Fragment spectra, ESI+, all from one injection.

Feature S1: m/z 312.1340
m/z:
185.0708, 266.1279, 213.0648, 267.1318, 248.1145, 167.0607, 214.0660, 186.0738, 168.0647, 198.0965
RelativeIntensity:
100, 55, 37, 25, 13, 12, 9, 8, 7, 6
Neutral losses: CH2O2 to 266.1279. [M+H]+ of C17H17N3O3; best candidate, uncertain: CC(C)C(NC(=O)c1cc2c(cn1)[nH]c1ccccc12)C(=O)O. Estimated probability 0.54. Observed at 8.7 min.
Structure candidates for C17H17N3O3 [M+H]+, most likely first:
CC(C)C(NC(=O)c1cc2c(cn1)[nH]c1ccccc12)C(=O)O 54%
CC(C)C(NC(=O)c1nccc2c1[nH]c1ccccc12)C(=O)O (in silico) 5%
something else 41%

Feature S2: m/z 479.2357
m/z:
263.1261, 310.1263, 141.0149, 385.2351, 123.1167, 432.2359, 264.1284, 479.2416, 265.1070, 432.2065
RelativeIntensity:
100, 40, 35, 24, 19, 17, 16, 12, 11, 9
Peaks explained: 310.1263 C13H21NNaO6+, 263.1261 C13H20NaO4+, 123.1167 C9H15+. C22H36N2NaO8+; most likely C22H36N2O8 as [M+Na]+. No structure assigned. Estimated probability 0.88. Observed at 8.7 min.

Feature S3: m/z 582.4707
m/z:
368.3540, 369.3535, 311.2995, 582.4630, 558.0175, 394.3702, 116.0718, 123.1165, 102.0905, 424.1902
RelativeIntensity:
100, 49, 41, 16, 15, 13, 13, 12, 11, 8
Best ion formula, uncertain: C34H64NO6+. This scan alone may not settle the call. Observed at 8.8 min.

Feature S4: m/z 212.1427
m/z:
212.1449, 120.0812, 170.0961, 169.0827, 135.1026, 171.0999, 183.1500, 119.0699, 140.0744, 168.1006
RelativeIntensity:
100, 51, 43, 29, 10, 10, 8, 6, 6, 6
Neutral losses: C3H6 to 170.0961. Small ions: 170.0961 C12H12N+, 120.0812 C8H10N+. Observed at 8.8 min.

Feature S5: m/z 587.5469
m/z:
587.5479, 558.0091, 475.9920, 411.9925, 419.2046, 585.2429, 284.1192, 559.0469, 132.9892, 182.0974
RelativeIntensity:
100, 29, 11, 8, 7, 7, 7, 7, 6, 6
Ion formula C36H72N2NaO2+; adduct and structure open. This ion alone may not settle the call. Observed at 8.9 min.

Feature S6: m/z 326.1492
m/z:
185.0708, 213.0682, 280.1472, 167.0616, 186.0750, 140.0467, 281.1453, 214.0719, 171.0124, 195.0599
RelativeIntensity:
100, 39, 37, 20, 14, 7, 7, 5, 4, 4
Ion formula C18H20N3O3+; adduct and structure open. This scan alone may not settle the call. Observed at 8.9 min.

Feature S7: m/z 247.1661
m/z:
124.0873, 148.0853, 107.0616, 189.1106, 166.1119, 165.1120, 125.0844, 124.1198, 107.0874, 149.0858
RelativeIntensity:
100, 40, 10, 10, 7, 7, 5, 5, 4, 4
Best ion formula, uncertain: C12H19N6+. This ion alone may not settle the call. Estimated probability 0.70. Observed at 9.0 min.

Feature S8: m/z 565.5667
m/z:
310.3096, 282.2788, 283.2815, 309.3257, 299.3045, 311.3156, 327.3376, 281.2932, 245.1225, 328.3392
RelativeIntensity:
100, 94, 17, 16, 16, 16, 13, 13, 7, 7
Assigned ions: 310.3096 C20H40NO+, 282.2788 C18H36NO+. [M+H]+ of C36H72N2O2; probably N-[2-(hexadecanoylamino)ethyl]octadecanamide, CCCCCCCCCCCCCCCCCC(=O)NCCNC(=O)CCCCCCCCCCCCCCC or a near isomer. Estimated probability 0.71. Observed at 9.2 min.
Structure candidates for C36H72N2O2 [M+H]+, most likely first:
N-[2-(hexadecanoylamino)ethyl]octadecanamide, CCCCCCCCCCCCCCCCCC(=O)NCCNC(=O)CCCCCCCCCCCCCCC 71%
something else 29%

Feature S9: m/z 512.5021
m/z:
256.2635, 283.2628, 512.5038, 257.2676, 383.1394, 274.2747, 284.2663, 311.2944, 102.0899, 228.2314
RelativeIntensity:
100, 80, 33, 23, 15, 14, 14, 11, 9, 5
Ion formula C32H66NO3+; adduct and structure open. This scan alone may not settle the call. Estimated probability 0.94. Observed at 9.2 min.

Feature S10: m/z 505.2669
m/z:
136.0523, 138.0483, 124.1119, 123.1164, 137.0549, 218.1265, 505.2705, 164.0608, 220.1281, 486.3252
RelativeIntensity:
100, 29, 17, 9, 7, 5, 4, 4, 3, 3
Small ions: 124.1119 C8H14N+, 123.1164 C9H15+. Observed at 9.3 min.

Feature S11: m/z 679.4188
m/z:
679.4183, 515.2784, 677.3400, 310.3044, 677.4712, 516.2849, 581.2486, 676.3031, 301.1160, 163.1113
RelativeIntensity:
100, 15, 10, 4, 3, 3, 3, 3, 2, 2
Best ion formula, uncertain: C39H60NaO8+. This ion alone may not settle the call. Observed at 9.4 min.

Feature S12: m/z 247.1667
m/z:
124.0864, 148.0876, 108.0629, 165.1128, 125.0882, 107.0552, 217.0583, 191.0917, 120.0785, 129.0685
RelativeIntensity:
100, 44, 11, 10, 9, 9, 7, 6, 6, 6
Ion formula C12H19N6+; adduct and structure open. This scan alone may not settle the call. Estimated probability 0.96. Observed at 9.5 min.

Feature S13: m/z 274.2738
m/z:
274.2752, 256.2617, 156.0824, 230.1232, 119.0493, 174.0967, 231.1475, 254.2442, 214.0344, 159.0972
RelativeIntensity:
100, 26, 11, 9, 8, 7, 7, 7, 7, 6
Best ion formula, uncertain: C16H36NO2+. Observed at 9.6 min.

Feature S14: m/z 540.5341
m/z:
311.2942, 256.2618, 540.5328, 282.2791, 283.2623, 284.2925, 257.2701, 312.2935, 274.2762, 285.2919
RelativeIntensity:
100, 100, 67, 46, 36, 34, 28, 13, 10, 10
Best ion formula, uncertain: C34H70NO3+. This scan alone may not settle the call. Observed at 9.7 min.

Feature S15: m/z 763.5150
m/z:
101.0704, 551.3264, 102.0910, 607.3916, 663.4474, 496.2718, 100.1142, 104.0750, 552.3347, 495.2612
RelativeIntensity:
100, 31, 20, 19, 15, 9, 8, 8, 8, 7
Small ions: 102.0910 C5H12NO+, 101.0704 C4H9N2O+. Observed at 9.8 min.

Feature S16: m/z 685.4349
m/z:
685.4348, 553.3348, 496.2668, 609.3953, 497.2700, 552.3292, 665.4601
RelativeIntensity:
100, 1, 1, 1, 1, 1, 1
Best ion formula, uncertain: C42H63NaO4P+. This ion alone may not settle the call. Observed at 9.8 min.

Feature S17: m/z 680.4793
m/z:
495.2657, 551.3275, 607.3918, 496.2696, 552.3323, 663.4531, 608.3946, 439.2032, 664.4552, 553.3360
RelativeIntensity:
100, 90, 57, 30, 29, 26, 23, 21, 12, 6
Neutral losses: NH3 to 663.4531. [M+NH4]+ of C42H63O4P, probably Tris(2,4-di-tert-butylphenyl)phosphate, CC(C)(C)c1ccc(OP(=O)(Oc2ccc(C(C)(C)C)cc2C(C)(C)C)Oc2ccc(C(C)(C)C)cc2C(C)(C)C)c(C(C)(C)C)c1. Estimated probability 0.80. Observed at 9.8 min.
Structure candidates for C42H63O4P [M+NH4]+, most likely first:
Tris(2,4-di-tert-butylphenyl)phosphate, CC(C)(C)c1ccc(OP(=O)(Oc2ccc(C(C)(C)C)cc2C(C)(C)C)Oc2ccc(C(C)(C)C)cc2C(C)(C)C)c(C(C)(C)C)c1 80%
something else 20%

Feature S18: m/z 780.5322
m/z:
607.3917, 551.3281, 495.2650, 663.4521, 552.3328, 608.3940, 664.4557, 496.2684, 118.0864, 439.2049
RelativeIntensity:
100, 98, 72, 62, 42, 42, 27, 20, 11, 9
Small ions: 118.0864 C5H12NO2+. Observed at 9.9 min.

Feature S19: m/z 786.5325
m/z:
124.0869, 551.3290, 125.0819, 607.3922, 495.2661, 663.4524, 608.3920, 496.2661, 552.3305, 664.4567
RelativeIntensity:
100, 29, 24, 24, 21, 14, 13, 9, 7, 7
Small ions: 125.0819 C5H9N4+, 124.0869 C6H10N3+. Observed at 9.9 min.

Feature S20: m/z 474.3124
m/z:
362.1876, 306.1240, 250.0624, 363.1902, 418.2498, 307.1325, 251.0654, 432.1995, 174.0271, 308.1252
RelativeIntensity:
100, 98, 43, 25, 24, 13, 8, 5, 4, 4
Neutral losses: C4H8 to 418.2498. Best ion formula, uncertain: C28H45NO3P+. Estimated probability 0.72. Observed at 9.9 min.
Structure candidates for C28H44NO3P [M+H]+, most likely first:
CC(C)(C)c1ccc(OP(N)(=O)Oc2ccc(C(C)(C)C)cc2C(C)(C)C)c(C(C)(C)C)c1 (in silico) 18%
something else 82%

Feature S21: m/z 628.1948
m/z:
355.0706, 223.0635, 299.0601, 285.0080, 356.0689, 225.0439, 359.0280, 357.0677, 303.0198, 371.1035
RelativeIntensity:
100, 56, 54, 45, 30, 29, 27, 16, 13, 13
Reads as siloxane background ion. Estimated probability 0.95. Observed at 10.1 min.

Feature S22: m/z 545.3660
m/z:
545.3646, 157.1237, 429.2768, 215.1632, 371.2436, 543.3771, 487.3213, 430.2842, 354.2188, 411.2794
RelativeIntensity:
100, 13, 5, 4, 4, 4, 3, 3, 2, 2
Best ion formula, uncertain: C27H54NaO9+. This ion alone may not settle the call. Observed at 10.2 min.

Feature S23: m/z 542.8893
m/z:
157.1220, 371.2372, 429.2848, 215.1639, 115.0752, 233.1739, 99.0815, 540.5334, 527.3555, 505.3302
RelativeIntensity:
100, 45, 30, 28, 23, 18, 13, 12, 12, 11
Small ions: 157.1220 C9H17O2+, 115.0752 C6H11O2+. Observed at 10.2 min.

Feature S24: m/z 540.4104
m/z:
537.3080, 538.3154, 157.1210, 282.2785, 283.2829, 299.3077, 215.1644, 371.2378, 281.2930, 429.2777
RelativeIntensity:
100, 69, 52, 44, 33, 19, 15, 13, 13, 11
Best ion formula, uncertain: C27H58NO9+. Much of the strong signal is not assigned to this ion. Observed at 10.2 min.

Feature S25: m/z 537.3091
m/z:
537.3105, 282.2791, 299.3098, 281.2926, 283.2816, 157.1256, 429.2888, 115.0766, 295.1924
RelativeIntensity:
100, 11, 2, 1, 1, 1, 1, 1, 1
Best ion formula, uncertain: C31H47NaO4P+. This ion alone may not settle the call. Observed at 10.2 min.

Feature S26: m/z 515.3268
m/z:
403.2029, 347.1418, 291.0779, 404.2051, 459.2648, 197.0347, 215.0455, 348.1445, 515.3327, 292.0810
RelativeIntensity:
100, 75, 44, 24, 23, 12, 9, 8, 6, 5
Neutral losses: C4H8 to 459.2648. Assigned ions: 459.2648 C27H40O4P+, 403.2029 C23H32O4P+, 291.0779 C15H16O4P+. C31H48O4P+; most likely C31H47O4P as [M+H]+. No structure assigned. Estimated probability 0.88. Observed at 10.3 min.
Structure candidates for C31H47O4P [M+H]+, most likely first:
CC(=O)CP(=O)(Oc1ccc(C(C)(C)C)cc1C(C)(C)C)Oc1ccc(C(C)(C)C)cc1C(C)(C)C (in silico) 6%
CC(C)(C)c1cc2c(c(C(C)(C)C)c1)OP(=O)(O)Oc1c(cc(C(C)(C)C)cc1C(C)(C)C)CCC2 6%
something else 88%

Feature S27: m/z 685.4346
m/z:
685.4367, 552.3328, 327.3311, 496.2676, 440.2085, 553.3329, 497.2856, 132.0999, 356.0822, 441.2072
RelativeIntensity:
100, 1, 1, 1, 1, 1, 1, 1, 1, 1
Best ion formula, uncertain: C42H63NaO4P+. This ion alone may not settle the call. Observed at 10.3 min.

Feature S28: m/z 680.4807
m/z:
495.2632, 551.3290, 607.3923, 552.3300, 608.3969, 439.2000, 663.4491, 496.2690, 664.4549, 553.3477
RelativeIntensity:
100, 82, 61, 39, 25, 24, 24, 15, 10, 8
Fragments: 607.3923 C38H56O4P+, 551.3290 C34H48O4P+. Best ion formula, uncertain: C42H67NO4P+. Observed at 10.4 min.

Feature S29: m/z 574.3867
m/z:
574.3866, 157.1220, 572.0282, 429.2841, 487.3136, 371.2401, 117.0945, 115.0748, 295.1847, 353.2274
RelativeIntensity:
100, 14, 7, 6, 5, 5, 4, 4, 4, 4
Small ions: 157.1220 C9H17O2+, 115.0748 C6H11O2+. Observed at 10.4 min.

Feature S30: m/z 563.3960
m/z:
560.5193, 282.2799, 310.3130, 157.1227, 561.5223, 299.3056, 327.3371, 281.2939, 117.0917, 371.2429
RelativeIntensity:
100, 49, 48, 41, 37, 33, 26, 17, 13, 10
Small ions: 157.1227 C9H17O2+. Observed at 10.4 min.

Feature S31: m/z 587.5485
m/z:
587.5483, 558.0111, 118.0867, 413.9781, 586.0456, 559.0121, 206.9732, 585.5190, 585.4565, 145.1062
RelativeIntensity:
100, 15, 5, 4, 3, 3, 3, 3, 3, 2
Ion formula C36H72N2NaO2+; adduct and structure open. This ion alone may not settle the call. Observed at 10.5 min.

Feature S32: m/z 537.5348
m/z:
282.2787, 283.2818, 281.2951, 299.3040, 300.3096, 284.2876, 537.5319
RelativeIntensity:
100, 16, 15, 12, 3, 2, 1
[M+H]+ of C34H68N2O2; a weak lead is N-[2-(hexadecanoylamino)ethyl]hexadecanamide, CCCCCCCCCCCCCCCC(=O)NCCNC(=O)CCCCCCCCCCCCCCC or something close to it. Estimated probability 0.68. Observed at 10.5 min.
Structure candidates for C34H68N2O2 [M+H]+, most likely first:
N-[2-(hexadecanoylamino)ethyl]hexadecanamide, CCCCCCCCCCCCCCCC(=O)NCCNC(=O)CCCCCCCCCCCCCCC 68%
something else 32%

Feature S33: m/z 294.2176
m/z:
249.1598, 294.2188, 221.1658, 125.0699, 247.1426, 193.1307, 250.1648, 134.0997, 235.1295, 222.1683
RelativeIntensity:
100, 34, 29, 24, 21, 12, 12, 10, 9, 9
Neutral losses: C2H7N to 249.1598. Best ion formula, uncertain: C16H28N3O2+. This scan alone may not settle the call. Estimated probability 0.71. Observed at 10.6 min.

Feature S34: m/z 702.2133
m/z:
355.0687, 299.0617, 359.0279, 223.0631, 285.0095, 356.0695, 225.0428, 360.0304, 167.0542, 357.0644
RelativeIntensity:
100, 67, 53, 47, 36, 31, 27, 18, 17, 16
Reads as siloxane background ion. Estimated probability 0.95. Observed at 10.6 min.

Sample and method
Organism: Cutibacterium acnes
Mass spectrometer: maXis
Study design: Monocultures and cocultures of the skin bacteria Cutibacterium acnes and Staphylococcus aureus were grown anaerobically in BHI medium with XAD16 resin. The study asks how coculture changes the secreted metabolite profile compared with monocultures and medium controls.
Run details: medium: BHI with XAD16; material: culture XAD16 extract; extract: methanol-water (4:1); method: C18 reversed phase, maXis Q-TOF, ESI positive; strain: KPA171202; treatment: monoculture; setting: anaerobic
Title: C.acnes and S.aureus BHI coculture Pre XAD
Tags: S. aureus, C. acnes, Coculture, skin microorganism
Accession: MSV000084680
